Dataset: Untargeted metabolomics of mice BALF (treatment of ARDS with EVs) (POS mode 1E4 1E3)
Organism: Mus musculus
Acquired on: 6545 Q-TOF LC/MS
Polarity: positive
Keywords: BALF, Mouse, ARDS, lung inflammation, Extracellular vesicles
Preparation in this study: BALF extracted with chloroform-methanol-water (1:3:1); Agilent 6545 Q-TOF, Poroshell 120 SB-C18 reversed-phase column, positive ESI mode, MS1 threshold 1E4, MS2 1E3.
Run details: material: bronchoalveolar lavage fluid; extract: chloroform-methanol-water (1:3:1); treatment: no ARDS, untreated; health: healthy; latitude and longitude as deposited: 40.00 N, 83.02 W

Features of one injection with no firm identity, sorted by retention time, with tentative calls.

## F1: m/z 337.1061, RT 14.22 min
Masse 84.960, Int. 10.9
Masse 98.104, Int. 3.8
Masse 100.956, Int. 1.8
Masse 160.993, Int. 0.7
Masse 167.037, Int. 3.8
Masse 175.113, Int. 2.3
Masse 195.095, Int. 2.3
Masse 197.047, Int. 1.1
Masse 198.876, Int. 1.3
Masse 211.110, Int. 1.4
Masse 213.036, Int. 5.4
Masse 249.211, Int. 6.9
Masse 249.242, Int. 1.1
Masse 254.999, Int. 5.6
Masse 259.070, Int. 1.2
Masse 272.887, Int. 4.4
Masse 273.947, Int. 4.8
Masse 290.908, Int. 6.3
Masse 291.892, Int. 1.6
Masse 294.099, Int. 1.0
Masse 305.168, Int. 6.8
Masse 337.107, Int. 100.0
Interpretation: Best ion formula, uncertain: C18H18NaO5+. This ion alone may not settle the call.

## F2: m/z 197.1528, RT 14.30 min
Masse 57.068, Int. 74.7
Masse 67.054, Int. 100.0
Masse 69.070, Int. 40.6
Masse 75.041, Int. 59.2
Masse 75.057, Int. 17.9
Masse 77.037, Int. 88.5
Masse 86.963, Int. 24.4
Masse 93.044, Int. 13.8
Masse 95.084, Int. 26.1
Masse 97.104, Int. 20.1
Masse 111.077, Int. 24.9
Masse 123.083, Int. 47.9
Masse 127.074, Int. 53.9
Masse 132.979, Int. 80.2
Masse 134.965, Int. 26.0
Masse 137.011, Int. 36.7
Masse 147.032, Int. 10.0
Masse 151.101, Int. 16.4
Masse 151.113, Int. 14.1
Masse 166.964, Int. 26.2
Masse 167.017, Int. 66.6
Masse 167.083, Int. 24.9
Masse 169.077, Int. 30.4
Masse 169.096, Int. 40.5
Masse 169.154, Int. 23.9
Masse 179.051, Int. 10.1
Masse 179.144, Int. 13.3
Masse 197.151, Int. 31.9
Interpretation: Not annotated.

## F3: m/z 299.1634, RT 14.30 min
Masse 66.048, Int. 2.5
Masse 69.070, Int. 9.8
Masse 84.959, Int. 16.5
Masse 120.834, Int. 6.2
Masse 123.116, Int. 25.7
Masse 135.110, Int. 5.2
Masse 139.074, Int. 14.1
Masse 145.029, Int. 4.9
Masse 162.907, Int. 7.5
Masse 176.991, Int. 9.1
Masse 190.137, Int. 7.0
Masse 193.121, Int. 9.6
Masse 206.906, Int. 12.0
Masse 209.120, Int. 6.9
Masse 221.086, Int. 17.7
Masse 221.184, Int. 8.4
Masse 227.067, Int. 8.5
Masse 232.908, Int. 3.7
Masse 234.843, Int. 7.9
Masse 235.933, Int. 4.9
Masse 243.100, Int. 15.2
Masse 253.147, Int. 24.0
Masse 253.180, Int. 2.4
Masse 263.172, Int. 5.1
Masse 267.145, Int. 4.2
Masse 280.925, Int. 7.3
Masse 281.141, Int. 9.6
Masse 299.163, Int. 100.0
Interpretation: Best ion formula, uncertain: C17H24NaO3+. This ion alone may not settle the call.

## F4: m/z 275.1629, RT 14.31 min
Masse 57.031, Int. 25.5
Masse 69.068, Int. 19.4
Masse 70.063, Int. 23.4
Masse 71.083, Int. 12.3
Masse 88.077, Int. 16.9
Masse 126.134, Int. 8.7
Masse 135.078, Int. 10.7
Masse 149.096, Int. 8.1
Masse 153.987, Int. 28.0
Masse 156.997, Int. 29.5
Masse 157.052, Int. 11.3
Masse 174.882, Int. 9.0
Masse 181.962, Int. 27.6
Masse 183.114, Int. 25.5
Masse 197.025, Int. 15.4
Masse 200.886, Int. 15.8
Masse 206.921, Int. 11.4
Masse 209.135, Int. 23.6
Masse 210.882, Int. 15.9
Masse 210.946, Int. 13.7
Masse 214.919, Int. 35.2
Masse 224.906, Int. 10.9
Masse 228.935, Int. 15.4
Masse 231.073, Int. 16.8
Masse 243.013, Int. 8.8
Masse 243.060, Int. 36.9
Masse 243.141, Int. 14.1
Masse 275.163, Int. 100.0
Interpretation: Best ion formula, uncertain: C12H23N2O5+. The call may need more than this one scan.

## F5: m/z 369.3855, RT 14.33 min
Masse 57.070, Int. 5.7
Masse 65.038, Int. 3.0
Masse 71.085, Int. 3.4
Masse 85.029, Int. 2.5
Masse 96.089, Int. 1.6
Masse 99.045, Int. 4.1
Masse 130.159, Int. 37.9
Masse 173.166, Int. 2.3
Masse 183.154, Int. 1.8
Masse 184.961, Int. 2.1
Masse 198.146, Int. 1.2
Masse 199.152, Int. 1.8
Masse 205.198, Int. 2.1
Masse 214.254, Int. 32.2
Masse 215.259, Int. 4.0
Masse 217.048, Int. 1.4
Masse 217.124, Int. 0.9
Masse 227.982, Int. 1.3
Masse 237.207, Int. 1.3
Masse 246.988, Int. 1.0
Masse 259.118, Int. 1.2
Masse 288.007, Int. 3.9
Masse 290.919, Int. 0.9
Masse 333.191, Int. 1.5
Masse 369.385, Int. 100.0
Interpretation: Best ion formula, uncertain: C23H49N2O+. This scan alone may not settle the call. Confidence 0.78.
Peaks: m/z 57.070 C4H9+; m/z 65.038 C5H5+; m/z 71.085 C5H11+; m/z 130.159 C8H20N+; m/z 173.166 C9H21N2O+ loss of C14H28; m/z 214.254 C14H32N+ loss of C9H17NO; m/z 369.385 precursor

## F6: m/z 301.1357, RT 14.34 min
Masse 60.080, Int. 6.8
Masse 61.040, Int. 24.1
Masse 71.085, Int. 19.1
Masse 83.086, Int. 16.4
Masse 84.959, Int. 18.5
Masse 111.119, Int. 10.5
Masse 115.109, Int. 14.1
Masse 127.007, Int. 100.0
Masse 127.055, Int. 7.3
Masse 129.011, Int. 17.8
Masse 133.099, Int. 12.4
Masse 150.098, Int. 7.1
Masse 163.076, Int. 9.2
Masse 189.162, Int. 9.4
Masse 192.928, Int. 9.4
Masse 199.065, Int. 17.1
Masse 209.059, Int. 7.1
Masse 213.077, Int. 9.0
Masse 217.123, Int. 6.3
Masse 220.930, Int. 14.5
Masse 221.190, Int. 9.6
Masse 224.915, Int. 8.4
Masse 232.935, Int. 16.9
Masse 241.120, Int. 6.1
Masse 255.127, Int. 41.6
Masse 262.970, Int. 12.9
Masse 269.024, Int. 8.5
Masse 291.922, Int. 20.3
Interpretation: No annotation.

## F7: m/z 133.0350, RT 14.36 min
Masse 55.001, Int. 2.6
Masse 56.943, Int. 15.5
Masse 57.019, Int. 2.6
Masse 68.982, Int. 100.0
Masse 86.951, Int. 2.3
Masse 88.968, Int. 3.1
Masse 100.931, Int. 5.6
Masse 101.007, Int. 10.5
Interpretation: Likely magnesium adduct ion: MgC3H9O4+. Confidence 0.74.

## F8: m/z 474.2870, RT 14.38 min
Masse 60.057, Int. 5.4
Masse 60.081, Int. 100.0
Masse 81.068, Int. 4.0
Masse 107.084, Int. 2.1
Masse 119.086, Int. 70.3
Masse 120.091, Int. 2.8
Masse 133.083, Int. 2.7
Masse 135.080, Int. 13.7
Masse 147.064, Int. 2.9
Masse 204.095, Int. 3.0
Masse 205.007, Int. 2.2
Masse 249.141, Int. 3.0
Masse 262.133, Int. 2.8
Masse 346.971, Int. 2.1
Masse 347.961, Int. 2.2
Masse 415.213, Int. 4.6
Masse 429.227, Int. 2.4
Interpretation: Unassigned.

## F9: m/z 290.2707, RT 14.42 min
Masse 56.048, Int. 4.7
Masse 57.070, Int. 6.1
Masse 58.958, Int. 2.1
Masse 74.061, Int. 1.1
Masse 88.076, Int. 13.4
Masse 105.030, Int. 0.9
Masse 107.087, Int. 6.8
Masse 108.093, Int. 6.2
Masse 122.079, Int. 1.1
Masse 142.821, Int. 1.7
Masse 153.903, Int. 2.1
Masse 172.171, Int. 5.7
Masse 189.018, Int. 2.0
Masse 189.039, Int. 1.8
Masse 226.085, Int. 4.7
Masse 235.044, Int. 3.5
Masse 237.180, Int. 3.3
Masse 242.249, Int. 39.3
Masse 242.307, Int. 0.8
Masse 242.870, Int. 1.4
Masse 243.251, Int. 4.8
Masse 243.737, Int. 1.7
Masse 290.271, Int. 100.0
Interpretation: Best ion formula, uncertain: C16H36NO3+. Confidence 0.55.
Peaks: m/z 56.048 C3H6N+; m/z 57.070 C4H9+; m/z 88.076 C4H10NO+; m/z 172.171 C10H22NO+ loss of C6H14O2; m/z 242.249 C15H32NO+ loss of CH4O2; m/z 290.271 precursor

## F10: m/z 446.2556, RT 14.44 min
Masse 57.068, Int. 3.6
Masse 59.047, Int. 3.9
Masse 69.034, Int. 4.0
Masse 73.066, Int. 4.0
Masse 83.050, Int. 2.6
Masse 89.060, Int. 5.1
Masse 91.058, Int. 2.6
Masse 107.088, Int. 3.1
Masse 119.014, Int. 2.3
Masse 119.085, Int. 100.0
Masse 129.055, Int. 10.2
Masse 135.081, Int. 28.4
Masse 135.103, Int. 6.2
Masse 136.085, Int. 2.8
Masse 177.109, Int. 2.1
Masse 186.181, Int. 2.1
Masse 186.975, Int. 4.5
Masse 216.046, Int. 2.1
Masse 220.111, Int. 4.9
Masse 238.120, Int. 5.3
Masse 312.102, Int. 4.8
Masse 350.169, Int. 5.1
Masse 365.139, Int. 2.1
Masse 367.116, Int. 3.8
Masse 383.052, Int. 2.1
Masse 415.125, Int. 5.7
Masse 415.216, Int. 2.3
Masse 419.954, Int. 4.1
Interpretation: Ion C25H36NO6+, likely [M+NH4]+ of C25H32O6; structure open. Confidence 0.84.
Peaks: m/z 73.066 C4H9O+; m/z 119.085 C9H11+; m/z 129.055 C6H9O3+; m/z 135.081 C9H11O+; m/z 135.103 C6H15O3+; m/z 220.111 C16H14N+
Possible structures for C25H32O6 [M+NH4]+ (probability): Cc1ccc(C2OC(C(O)CO)C3OC(c4ccc(C)c(C)c4)OC(C)C3O2)cc1C, p=0.13; Cc1ccc(C2OC3COC(c4ccc(C(C)C)cc4)OC3C(C(O)CO)O2)cc1C, p=0.09; Cc1ccc(C2OCC3OC(c4ccc(C(C)C)cc4)OC(C(O)CO)C3O2)cc1C, p=0.05; other, p=0.73

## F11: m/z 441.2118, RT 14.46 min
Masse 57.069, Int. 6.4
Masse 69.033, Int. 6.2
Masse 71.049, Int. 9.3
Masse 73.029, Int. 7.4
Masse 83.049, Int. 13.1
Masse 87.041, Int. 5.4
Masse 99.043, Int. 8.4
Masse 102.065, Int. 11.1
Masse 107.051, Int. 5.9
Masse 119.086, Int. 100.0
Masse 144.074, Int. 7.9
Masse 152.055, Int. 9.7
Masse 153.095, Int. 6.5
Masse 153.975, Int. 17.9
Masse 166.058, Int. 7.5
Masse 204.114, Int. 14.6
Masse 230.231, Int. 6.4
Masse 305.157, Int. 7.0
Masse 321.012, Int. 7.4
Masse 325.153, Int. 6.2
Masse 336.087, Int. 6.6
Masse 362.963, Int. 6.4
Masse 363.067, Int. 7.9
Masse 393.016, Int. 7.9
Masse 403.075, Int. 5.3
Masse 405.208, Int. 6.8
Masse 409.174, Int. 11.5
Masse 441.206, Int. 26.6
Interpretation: No confident match or formula.

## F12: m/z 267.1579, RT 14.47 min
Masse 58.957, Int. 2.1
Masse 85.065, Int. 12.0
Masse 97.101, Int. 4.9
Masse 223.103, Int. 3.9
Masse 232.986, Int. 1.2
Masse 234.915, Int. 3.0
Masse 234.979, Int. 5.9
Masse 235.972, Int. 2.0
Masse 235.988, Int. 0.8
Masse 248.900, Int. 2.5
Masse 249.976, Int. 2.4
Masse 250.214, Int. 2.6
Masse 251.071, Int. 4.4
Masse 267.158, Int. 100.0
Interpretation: Best ion formula, uncertain: C13H24NaO4+. This ion alone may not settle the call.

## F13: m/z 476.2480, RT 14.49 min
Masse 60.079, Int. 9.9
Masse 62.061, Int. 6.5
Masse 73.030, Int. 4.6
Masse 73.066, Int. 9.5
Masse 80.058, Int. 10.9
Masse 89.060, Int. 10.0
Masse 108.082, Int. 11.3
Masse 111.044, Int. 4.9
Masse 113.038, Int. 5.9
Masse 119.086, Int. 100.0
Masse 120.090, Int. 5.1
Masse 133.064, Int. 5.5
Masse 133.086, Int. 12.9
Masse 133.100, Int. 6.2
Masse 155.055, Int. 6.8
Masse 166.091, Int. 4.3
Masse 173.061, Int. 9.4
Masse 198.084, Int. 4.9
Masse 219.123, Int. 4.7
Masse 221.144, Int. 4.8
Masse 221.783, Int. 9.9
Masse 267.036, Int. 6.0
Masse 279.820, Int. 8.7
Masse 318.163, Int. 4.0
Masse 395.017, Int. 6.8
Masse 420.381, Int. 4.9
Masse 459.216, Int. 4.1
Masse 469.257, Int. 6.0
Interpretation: Formula candidates: C20H39NNaO10+, score 0.09.

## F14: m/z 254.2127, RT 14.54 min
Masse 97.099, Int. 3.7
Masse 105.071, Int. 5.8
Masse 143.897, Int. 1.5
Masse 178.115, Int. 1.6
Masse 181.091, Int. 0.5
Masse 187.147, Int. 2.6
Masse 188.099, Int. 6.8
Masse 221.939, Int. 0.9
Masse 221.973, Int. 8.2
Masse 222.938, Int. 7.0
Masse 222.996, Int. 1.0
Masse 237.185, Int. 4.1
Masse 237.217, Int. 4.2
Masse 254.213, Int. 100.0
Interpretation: Best ion formula, uncertain: C15H28NO2+.

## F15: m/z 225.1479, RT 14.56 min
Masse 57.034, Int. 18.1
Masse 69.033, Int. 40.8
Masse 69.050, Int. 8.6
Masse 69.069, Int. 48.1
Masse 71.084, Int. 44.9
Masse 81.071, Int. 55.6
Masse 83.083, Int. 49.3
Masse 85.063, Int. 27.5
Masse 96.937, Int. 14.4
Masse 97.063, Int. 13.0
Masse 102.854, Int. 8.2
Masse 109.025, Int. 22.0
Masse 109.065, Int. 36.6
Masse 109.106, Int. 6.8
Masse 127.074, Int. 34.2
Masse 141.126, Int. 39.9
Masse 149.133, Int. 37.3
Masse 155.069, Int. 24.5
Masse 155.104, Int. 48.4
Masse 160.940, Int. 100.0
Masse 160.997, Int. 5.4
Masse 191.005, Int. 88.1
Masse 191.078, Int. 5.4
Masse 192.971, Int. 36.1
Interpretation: No annotation.

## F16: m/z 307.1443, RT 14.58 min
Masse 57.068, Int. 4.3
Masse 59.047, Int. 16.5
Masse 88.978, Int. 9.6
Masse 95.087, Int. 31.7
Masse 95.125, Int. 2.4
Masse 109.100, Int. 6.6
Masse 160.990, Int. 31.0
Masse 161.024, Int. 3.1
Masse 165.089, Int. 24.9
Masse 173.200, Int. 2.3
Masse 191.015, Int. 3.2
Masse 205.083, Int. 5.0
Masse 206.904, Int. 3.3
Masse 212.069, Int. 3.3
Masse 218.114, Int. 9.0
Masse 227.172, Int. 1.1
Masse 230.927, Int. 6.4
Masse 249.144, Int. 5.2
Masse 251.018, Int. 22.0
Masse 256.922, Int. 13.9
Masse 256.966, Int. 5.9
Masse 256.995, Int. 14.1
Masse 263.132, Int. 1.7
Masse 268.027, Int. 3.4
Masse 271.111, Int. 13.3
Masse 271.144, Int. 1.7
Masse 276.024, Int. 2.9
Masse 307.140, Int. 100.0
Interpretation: Ion formula C17H20N2NaO2+; adduct and structure open. This ion alone may not settle the call.

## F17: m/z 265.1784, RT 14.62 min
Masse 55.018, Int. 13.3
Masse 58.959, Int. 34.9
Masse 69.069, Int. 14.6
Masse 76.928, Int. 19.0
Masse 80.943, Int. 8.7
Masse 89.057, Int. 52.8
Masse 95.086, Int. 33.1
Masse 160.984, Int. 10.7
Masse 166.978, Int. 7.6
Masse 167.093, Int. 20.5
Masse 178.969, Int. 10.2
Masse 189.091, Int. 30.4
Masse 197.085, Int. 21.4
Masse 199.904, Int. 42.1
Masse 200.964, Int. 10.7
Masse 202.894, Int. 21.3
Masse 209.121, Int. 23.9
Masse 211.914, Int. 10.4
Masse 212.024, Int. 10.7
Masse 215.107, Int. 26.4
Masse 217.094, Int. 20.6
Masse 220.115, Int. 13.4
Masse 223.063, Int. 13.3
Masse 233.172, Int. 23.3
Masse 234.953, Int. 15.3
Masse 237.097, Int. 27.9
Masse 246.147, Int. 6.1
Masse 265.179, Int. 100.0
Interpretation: Not annotated.

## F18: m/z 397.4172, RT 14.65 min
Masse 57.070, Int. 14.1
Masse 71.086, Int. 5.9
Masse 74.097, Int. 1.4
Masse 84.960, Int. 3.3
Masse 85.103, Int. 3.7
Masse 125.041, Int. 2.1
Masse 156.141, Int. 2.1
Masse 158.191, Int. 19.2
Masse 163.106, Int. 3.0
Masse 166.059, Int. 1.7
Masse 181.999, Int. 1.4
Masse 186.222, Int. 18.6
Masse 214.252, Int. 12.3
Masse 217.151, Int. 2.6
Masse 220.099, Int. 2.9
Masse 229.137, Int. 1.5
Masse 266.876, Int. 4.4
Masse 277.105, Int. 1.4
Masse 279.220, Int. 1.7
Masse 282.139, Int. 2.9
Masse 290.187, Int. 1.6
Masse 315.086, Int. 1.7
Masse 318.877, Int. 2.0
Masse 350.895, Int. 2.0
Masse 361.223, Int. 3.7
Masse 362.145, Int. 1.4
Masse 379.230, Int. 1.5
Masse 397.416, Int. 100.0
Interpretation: Best ion formula, uncertain: C25H53N2O+. Confidence 0.87.
Peaks: m/z 57.070 C4H9+; m/z 71.086 C5H11+; m/z 74.097 C4H12N+; m/z 158.191 C10H24N+; m/z 186.222 C12H28N+; m/z 214.252 C14H32N+ loss of C11H21NO; m/z 397.416 precursor
Possible structures for C25H52N2O [M+H]+ (probability): 1,3-didodecylurea, CCCCCCCCCCCCNC(=O)NCCCCCCCCCCCC, p=0.21; 1-decyl-3-tetradecylurea, CCCCCCCCCCCCCCNC(=O)NCCCCCCCCCC, p=0.16; tetracosylurea, CCCCCCCCCCCCCCCCCCCCCCCCNC(N)=O, p=0.04; other, p=0.59

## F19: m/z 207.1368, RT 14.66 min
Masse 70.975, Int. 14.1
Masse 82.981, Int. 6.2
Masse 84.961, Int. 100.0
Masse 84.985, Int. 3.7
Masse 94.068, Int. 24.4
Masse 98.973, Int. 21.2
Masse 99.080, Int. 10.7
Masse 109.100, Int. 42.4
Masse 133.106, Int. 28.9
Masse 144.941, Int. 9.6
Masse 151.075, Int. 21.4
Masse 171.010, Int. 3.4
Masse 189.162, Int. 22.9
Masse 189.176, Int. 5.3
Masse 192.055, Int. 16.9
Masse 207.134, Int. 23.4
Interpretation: Ion formula C11H20NaO2+; adduct and structure open. This ion alone may not settle the call. Much of the strong signal is not assigned to this ion.
